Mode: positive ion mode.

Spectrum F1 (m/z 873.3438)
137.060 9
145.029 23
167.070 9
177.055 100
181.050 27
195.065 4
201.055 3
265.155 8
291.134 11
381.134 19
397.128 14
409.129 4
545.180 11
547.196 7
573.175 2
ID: Tentative composition C46H53N2O15+. Eluted at 212 s.
Peaks:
547.196 = C31H31O9+
291.134 = C15H19N2O4+
265.155 = C14H21N2O3+
195.065 = C10H11O4+
181.050 = C9H9O4+
177.055 = C10H9O3+
167.070 = C9H11O3+
145.029 = C9H5O2+
137.060 = C8H9O2+

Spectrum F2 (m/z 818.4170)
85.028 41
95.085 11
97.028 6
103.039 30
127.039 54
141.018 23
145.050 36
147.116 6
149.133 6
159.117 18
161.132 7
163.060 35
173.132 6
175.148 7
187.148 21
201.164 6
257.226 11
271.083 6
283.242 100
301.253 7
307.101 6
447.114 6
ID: Low-mass fragments fit 173.132 C13H17+, 161.132 C12H17+, 159.117 C12H15+, 149.133 C11H17+, 147.116 C11H15+, 103.039 C4H7O3+, 95.085 C7H11+, 85.028 C4H5O2+. Eluted at 211 s.

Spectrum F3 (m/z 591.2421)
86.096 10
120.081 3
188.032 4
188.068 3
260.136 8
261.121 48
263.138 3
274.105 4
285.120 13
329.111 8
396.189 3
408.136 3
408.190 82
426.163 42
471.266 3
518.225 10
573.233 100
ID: Losses from the precursor: H2O to 573.233. Low-mass fragments fit 86.096 C5H12N+. Eluted at 215 s.

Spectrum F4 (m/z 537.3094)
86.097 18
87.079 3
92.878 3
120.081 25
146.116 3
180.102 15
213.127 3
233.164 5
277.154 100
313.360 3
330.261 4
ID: Low-mass fragments fit 120.081 C8H10N+, 86.097 C5H12N+. Often a marker: 120.081 (phenylalanine immonium), 86.097 (leucine or isoleucine immonium); isomers are possible. Eluted at 216 s.

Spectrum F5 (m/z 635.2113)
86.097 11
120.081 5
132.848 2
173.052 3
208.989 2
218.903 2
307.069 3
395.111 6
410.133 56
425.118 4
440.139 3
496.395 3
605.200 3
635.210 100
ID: Low-mass fragments fit 120.081 C8H10N+, 86.097 C5H12N+. Often a marker: 86.097 (leucine or isoleucine immonium); isomers are possible. Eluted at 223 s.

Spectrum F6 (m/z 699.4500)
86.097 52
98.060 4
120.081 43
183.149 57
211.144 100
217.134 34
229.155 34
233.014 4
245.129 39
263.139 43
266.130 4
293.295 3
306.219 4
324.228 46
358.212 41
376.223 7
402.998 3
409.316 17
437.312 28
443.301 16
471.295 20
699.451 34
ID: Low-mass fragments fit 120.081 C8H10N+, 86.097 C5H12N+. Often a marker: 120.081 (phenylalanine immonium), 86.097 (leucine or isoleucine immonium); isomers are possible. Eluted at 218 s.

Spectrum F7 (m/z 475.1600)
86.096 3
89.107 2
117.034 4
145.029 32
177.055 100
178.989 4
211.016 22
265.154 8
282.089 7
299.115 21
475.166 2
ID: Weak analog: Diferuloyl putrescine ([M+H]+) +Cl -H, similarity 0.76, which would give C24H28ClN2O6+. Eluted at 215 s.

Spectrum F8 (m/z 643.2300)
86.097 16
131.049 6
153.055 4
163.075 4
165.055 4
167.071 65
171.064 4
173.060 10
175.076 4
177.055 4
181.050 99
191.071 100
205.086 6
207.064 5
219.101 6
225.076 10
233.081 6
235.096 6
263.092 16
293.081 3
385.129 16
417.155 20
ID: Ranked ion formulas (unconfirmed): C23H39N4O17+ (100% of fragment height). If right, neutral C23H38N4O17, [M+H]+. Under C23H39N4O17+: main product ions: 385.129 C21H21O7+, 235.096 C13H15O4+, 219.101 C13H15O3+, 207.064 C11H11O4+, 205.086 C12H13O3+, 191.071 C11H11O3+, 181.050 C9H9O4+, 177.055 C10H9O3+, 173.060 C11H9O2+, 167.071 C9H11O3+, 163.075 C10H11O2+, 153.055 C8H9O3+, 131.049 C9H7O+, 86.097 C5H12N+. Eluted at 224 s.

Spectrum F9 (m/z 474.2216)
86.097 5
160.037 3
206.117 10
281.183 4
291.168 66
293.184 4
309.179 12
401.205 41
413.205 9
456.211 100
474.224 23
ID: Ranked ion formulas (unconfirmed): C22H33N3NaO7+ (100% of fragment height); C24H32N3O7+ (100% of fragment height). Losses from the precursor: H2O to 456.211. Eluted at 224 s.

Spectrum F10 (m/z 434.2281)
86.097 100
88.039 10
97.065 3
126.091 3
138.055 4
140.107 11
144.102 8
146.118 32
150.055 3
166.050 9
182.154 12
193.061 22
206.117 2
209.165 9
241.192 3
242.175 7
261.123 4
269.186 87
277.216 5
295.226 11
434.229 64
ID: Ranked ion formulas (unconfirmed): C22H32N3O6+ (100% of fragment height). Low-mass fragments fit 88.039 C3H6NO2+, 86.097 C5H12N+. Often a marker: 86.097 (leucine or isoleucine immonium); isomers are possible. Eluted at 224 s.

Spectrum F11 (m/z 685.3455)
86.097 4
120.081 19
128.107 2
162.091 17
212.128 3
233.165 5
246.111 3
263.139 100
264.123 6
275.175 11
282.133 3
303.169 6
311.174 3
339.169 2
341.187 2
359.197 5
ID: Tentative composition C35H49N4O10+. Eluted at 219 s.
Peaks:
359.197 = C20H27N2O4+
303.169 = C17H23N2O3+
275.175 = C16H23N2O2+
264.123 = C14H18NO4+
263.139 = C14H19N2O3+
233.165 = C14H21N2O+
162.091 = C10H12NO+
120.081 = C8H10N+

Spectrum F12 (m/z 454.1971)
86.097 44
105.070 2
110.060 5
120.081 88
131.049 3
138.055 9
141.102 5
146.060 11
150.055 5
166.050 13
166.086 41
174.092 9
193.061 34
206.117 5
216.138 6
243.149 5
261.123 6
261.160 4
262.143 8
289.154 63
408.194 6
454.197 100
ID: Tentative composition C24H28N3O6+. Class: Carboxylic acids and derivatives. Eluted at 213 s.
Peaks:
454.197 = C24H28N3O6+ (precursor)
408.194 = C23H26N3O4+ (CH2O2 lost)
289.154 = C16H21N2O3+ (C8H7NO3 lost)
262.143 = C15H20NO3+ (C9H8N2O3 lost)
261.160 = C15H21N2O2+ (C9H7NO4 lost)
261.123 = C14H17N2O3+ (C10H11NO3 lost)
243.149 = C15H19N2O+
216.138 = C14H18NO+
206.117 = C12H16NO2+
193.061 = C9H9N2O3+
174.092 = C11H12NO+
166.086 = C9H12NO2+
166.050 = C8H8NO3+
150.055 = C8H8NO2+
146.060 = C9H8NO+
141.102 = C7H13N2O+
138.055 = C7H8NO2+
120.081 = C8H10N+
110.060 = C6H8NO+
86.097 = C5H12N+

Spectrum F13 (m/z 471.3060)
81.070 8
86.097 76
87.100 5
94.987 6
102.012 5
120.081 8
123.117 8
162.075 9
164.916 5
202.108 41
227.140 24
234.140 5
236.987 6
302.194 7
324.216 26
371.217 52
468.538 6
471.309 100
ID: Tentative composition C24H43N2O7+. This scan alone may not settle the call. Eluted at 223 s.
Peaks:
471.309 = C24H43N2O7+ (precursor)
371.217 = C18H31N2O6+ (C6H12O lost)
324.216 = C18H30NO4+ (C6H13NO3 lost)
227.140 = C11H19N2O3+
202.108 = C9H16NO4+
162.075 = C6H12NO4+
123.117 = C9H15+
120.081 = C8H10N+
86.097 = C5H12N+
81.070 = C6H9+

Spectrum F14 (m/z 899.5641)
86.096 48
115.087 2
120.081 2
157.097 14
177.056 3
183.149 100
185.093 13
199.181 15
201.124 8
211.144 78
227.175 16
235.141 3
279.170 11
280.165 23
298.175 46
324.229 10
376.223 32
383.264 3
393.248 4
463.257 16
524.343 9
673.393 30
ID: C46H75N8O10+; most likely C46H74N8O10 as [M+H]+. No structure assigned. Eluted at 220 s.
Peaks:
324.229 = C17H30N3O3+
298.175 = C14H24N3O4+
280.165 = C14H22N3O3+
279.170 = C15H23N2O3+
227.175 = C12H23N2O2+
211.144 = C11H19N2O2+
201.124 = C9H17N2O3+
199.181 = C11H23N2O+
185.093 = C8H13N2O3+
183.149 = C10H19N2O+
157.097 = C7H13N2O2+
86.096 = C5H12N+

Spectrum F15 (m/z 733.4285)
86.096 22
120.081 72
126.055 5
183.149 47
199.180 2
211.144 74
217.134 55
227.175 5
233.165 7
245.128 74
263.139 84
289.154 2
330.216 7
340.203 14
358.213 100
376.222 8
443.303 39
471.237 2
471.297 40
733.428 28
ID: C40H57N6O7+; most likely C40H56N6O7 as [M+H]+. No structure assigned. Eluted at 226 s.
Peaks:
733.428 = C40H57N6O7+ (precursor)
471.297 = C26H39N4O4+
376.222 = C20H30N3O4+
358.213 = C20H28N3O3+
340.203 = C20H26N3O2+
330.216 = C19H28N3O2+
263.139 = C14H19N2O3+
245.128 = C14H17N2O2+
233.165 = C14H21N2O+
227.175 = C12H23N2O2+
217.134 = C13H17N2O+
211.144 = C11H19N2O2+
183.149 = C10H19N2O+
126.055 = C6H8NO2+
120.081 = C8H10N+
86.096 = C5H12N+

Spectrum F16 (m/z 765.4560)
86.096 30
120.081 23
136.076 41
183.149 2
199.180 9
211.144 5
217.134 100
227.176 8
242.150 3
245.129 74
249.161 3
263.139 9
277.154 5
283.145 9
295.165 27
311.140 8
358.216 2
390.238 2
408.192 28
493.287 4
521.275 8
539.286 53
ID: Tentative composition C41H61N6O8+. Eluted at 218 s.
Peaks:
539.286 = C29H39N4O6+
521.275 = C29H37N4O5+
408.192 = C23H26N3O4+
311.140 = C18H19N2O3+
283.145 = C17H19N2O2+
277.154 = C15H21N2O3+
263.139 = C14H19N2O3+
245.129 = C14H17N2O2+
227.176 = C12H23N2O2+
217.134 = C13H17N2O+
211.144 = C11H19N2O2+
199.180 = C11H23N2O+
136.076 = C8H10NO+
120.081 = C8H10N+
86.096 = C5H12N+

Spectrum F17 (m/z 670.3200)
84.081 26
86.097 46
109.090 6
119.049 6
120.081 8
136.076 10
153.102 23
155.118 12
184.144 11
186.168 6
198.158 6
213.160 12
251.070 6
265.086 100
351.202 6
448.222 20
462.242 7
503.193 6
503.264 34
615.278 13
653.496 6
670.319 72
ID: Low-mass fragments fit 155.118 C8H15N2O+, 136.076 C8H10NO+, 120.081 C8H10N+, 86.097 C5H12N+, 84.081 C5H10N+. Often a marker: 86.097 (leucine or isoleucine immonium), 84.081 (lysine or pipecolate immonium); isomers are possible. Eluted at 214 s.

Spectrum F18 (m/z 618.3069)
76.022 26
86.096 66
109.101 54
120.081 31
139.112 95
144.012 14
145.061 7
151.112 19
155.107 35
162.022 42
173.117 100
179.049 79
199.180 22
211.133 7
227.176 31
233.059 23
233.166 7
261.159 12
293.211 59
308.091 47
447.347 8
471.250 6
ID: Tentative composition C28H48N3O10S+. This scan alone may not settle the call. Eluted at 222 s.
Peaks:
293.211 = C18H29O3+
261.159 = C15H21N2O2+
233.166 = C14H21N2O+
227.176 = C12H23N2O2+
211.133 = C12H19O3+
199.180 = C11H23N2O+
173.117 = C9H17O3+
162.022 = C5H8NO3S+
155.107 = C9H15O2+
151.112 = C10H15O+
145.061 = C5H9N2O3+
144.012 = C5H6NO2S+
139.112 = C9H15O+
120.081 = C8H10N+
109.101 = C8H13+
86.096 = C5H12N+
76.022 = C2H6NS+

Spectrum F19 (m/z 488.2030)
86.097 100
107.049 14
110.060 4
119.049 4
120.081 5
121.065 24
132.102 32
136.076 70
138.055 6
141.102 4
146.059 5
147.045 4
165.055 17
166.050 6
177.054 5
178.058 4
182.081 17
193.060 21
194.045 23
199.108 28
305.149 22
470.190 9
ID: C24H30N3O8+; most likely C24H29N3O8 as [M+H]+. No structure assigned. Eluted at 215 s.
Peaks:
470.190 = C24H28N3O7+ (H2O lost)
305.149 = C16H21N2O4+ (C8H9NO4 lost)
199.108 = C9H15N2O3+
194.045 = C9H8NO4+
193.060 = C9H9N2O3+
182.081 = C9H12NO3+
177.054 = C10H9O3+
166.050 = C8H8NO3+
165.055 = C9H9O3+
147.045 = C9H7O2+
146.059 = C9H8NO+
141.102 = C7H13N2O+
138.055 = C7H8NO2+
136.076 = C8H10NO+
132.102 = C6H14NO2+
121.065 = C8H9O+
120.081 = C8H10N+
119.049 = C8H7O+
110.060 = C6H8NO+
107.049 = C7H7O+
86.097 = C5H12N+

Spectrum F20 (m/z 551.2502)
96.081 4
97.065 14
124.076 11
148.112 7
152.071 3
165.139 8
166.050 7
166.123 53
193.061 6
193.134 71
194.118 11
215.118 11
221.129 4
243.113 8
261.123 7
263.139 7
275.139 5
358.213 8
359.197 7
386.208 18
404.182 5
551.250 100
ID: Tentative composition C29H35N4O7+. Eluted at 214 s.
Peaks:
551.250 = C29H35N4O7+ (precursor)
404.182 = C20H26N3O6+ (C9H9NO lost)
386.208 = C21H28N3O4+ (C8H7NO3 lost)
359.197 = C20H27N2O4+ (C9H8N2O3 lost)
358.213 = C20H28N3O3+ (C9H7NO4 lost)
275.139 = C15H19N2O3+
263.139 = C14H19N2O3+
261.123 = C14H17N2O3+
243.113 = C14H15N2O2+
221.129 = C12H17N2O2+
215.118 = C13H15N2O+
194.118 = C11H16NO2+
193.134 = C11H17N2O+
193.061 = C9H9N2O3+
166.123 = C10H16NO+
166.050 = C8H8NO3+
165.139 = C10H17N2+
152.071 = C8H10NO2+
148.112 = C10H14N+
124.076 = C7H10NO+
97.065 = C6H9O+
96.081 = C6H10N+

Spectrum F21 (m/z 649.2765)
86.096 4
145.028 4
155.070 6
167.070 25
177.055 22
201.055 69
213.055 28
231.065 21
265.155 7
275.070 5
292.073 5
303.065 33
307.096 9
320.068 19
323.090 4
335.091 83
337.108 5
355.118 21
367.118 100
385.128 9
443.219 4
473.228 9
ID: C35H41N2O10+; most likely C35H40N2O10 as [M+H]+. No structure assigned. Eluted at 212 s.
Peaks:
473.228 = C25H33N2O7+ (C10H8O3 lost)
385.128 = C21H21O7+
367.118 = C21H19O6+
355.118 = C20H19O6+
337.108 = C20H17O5+
335.091 = C20H15O5+
320.068 = C19H12O5+•
307.096 = C19H15O4+
303.065 = C19H11O4+
275.070 = C18H11O3+
265.155 = C14H21N2O3+
231.065 = C13H11O4+
213.055 = C13H9O3+
201.055 = C12H9O3+
177.055 = C10H9O3+
167.070 = C9H11O3+
155.070 = C8H11O3+
145.028 = C9H5O2+
86.096 = C5H12N+
Candidates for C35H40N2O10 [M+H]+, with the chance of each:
COc1cc(C=CC(=O)NCCCCNC(=O)C=Cc2cc(OC)c3c(c2)C(CO)C(c2cc(OC)c(O)c(OC)c2)O3)ccc1O (in silico): 10%
none of these: 90%

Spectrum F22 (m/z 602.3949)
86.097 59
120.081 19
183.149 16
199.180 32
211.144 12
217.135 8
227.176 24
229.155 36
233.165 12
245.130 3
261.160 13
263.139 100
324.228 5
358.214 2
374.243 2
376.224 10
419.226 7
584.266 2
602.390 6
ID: Tentative composition C32H52N5O6+. This scan alone may not settle the call. Eluted at 209 s.
Peaks:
602.390 = C32H52N5O6+ (precursor)
376.224 = C20H30N3O4+
324.228 = C17H30N3O3+
263.139 = C14H19N2O3+
261.160 = C15H21N2O2+
233.165 = C14H21N2O+
229.155 = C11H21N2O3+
227.176 = C12H23N2O2+
217.135 = C13H17N2O+
211.144 = C11H19N2O2+
199.180 = C11H23N2O+
183.149 = C10H19N2O+
120.081 = C8H10N+
86.097 = C5H12N+

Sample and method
Source: Zea mays, Bacillus subtilis
Instrument: Q-Exactive
Preparation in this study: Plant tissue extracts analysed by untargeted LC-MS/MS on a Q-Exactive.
This injection: material: seed; time: time point T1
Dataset: Corn Time Laps II
Keywords: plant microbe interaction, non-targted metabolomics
